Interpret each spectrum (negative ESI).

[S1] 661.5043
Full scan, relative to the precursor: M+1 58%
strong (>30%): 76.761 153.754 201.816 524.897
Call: Tentative composition C40H69O7-. A better scan would help confirm this. Some main peaks are unassigned, so the spectrum may be mixed. Retention time: 826 s. Energy setting: 30.

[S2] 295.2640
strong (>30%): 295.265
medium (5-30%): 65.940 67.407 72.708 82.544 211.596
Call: Ion formula C19H35O2-; adduct and structure open. May be an in-source fragment. The spectrum may be mixed. Retention time: 826 s. Energy setting: 30.

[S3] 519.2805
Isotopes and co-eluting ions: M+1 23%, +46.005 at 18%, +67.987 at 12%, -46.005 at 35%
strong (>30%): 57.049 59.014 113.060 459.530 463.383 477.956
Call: Tentative composition C25H43O11-. This ion alone may not settle the call. Some main peaks are unassigned, so the spectrum may be mixed. Retention time: 826 s. Energy setting: 30.

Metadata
Organism: Caenorhabditis elegans
Mass spectrometer: Thermo Orbitrap ID-X Tribrid
Study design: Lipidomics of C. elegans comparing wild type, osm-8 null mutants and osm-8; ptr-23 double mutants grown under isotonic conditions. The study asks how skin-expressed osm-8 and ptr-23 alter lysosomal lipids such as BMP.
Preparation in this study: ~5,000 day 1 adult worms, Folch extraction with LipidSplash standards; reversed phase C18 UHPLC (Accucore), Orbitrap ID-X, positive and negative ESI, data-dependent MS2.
Material: whole worms (day 1 adults)
Time: day 1 adult
Genotype: wild type
Medium: NGM plates with OP50, 51 mM NaCl
Method: negative mode lipidomics, C18
Study: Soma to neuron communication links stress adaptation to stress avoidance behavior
